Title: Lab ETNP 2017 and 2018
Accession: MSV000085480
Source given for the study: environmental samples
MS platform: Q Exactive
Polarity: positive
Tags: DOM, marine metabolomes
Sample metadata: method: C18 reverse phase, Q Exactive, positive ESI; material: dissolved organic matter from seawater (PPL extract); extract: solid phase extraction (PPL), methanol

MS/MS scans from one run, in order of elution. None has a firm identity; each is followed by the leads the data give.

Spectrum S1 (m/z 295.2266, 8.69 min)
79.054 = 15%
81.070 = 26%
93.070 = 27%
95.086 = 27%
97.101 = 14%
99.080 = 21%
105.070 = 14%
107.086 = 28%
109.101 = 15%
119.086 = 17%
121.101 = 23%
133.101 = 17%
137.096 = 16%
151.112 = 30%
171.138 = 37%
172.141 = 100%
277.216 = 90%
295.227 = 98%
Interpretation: Ion formula C18H31O3+; adduct and structure open. Estimated probability 1.00.
Annotated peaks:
- m/z 79.054 C6H7+
- m/z 81.070 C6H9+
- m/z 93.070 C7H9+
- m/z 95.086 C7H11+
- m/z 97.101 C7H13+
- m/z 99.080 C6H11O+
- m/z 105.070 C8H9+
- m/z 107.086 C8H11+
- m/z 109.101 C8H13+
- m/z 119.086 C9H11+
- m/z 121.101 C9H13+
- m/z 133.101 C10H13+
- m/z 137.096 C9H13O+
- m/z 151.112 C10H15O+
- m/z 171.138 C10H19O2+
- m/z 277.216 C18H29O2+ loss of H2O
- m/z 295.227 precursor

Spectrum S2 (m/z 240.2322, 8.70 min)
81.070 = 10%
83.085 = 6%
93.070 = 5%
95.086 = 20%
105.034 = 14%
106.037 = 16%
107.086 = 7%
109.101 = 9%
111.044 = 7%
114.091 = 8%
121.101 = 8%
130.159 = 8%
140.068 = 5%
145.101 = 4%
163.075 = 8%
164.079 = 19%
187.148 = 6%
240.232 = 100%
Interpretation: Ion formula C15H30NO+; adduct and structure open. This scan alone may not settle the call.

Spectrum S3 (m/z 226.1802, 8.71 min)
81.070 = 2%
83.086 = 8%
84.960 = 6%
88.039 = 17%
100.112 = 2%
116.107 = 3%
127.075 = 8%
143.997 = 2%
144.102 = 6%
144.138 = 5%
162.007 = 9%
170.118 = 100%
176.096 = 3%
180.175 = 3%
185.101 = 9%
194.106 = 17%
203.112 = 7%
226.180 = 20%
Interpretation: Likely formula C13H23NO2 ([M+H]+, ion C13H24NO2+). Estimated probability 0.82.
Annotated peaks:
- m/z 83.086 C6H11+
- m/z 88.039 C3H6NO2+
- m/z 127.075 C7H11O2+ loss of C6H13N
- m/z 144.102 C7H14NO2+ loss of C6H10
- m/z 144.138 C8H18NO+ loss of C5H6O
- m/z 170.118 C9H16NO2+ loss of C4H8
- m/z 226.180 precursor

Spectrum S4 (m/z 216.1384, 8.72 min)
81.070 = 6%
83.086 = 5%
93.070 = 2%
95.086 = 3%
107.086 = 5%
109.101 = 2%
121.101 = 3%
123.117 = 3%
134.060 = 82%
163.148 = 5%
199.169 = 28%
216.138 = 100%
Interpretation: Likely formula C14H17NO ([M+H]+, ion C14H18NO+). Estimated probability 0.87.
Possible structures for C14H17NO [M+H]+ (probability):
- 2-cyclohexyl-3H-isoindol-1-one, O=C1c2ccccc2CN1C1CCCCC1 0.49
- something else 0.51
Annotated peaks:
- m/z 81.070 C6H9+
- m/z 83.086 C6H11+
- m/z 107.086 C8H11+
- m/z 134.060 C8H8NO+ loss of C6H10
- m/z 216.138 precursor

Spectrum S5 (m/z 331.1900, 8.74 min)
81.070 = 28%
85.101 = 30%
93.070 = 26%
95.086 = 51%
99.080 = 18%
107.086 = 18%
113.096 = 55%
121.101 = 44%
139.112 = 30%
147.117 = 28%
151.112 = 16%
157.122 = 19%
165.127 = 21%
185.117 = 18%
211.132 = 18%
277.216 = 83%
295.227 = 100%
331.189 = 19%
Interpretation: Ion formula C20H27O4+; adduct and structure open. Estimated probability 0.99.
Annotated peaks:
- m/z 81.070 C6H9+
- m/z 85.101 C6H13+
- m/z 93.070 C7H9+
- m/z 95.086 C7H11+
- m/z 99.080 C6H11O+
- m/z 107.086 C8H11+
- m/z 113.096 C7H13O+
- m/z 121.101 C9H13+
- m/z 139.112 C9H15O+
- m/z 147.117 C11H15+
- m/z 151.112 C10H15O+
- m/z 157.122 C9H17O2+
- m/z 165.127 C11H17O+
- m/z 185.117 C10H17O3+
- m/z 211.132 C12H19O3+
- m/z 331.189 precursor

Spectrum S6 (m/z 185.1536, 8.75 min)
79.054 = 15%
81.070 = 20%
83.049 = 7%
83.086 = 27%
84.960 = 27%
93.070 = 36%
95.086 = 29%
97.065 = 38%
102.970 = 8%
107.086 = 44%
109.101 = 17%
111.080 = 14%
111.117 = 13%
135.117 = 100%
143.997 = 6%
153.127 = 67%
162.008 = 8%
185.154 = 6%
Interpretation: Likely formula C11H20O2 ([M+H]+, ion C11H21O2+). Estimated probability 0.93.
Annotated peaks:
- m/z 79.054 C6H7+
- m/z 81.070 C6H9+
- m/z 83.049 C5H7O+
- m/z 83.086 C6H11+
- m/z 93.070 C7H9+ loss of C4H12O2
- m/z 95.086 C7H11+ loss of C4H10O2
- m/z 97.065 C6H9O+ loss of C5H12O
- m/z 107.086 C8H11+ loss of C3H10O2
- m/z 109.101 C8H13+ loss of C3H8O2
- m/z 111.080 C7H11O+ loss of C4H10O
- m/z 111.117 C8H15+ loss of C3H6O2
- m/z 135.117 C10H15+ loss of CH6O2
- m/z 153.127 C10H17O+ loss of CH4O
- m/z 185.154 precursor

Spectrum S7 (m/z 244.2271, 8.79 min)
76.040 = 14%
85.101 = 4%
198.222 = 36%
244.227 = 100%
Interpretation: [M+H]+ of C14H29NO2; a weak lead is 2-(dodecylamino)acetic acid, CCCCCCCCCCCCNCC(=O)O or something close to it. Class: Carboxylic acids and derivatives. Estimated probability 0.63.
Possible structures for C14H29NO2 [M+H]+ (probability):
- 2-(dodecylamino)acetic acid, CCCCCCCCCCCCNCC(=O)O 0.63
- something else 0.37
Annotated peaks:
- m/z 76.040 C2H6NO2+
- m/z 85.101 C6H13+
- m/z 198.222 C13H28N+ loss of CH2O2
- m/z 244.227 precursor

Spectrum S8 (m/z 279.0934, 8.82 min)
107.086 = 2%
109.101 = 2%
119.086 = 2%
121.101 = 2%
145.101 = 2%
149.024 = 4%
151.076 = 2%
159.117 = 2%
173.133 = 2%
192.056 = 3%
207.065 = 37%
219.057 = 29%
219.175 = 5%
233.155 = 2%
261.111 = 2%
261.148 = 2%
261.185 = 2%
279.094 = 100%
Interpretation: Ion formula probably C18H16OP+. This scan alone may not settle the call.
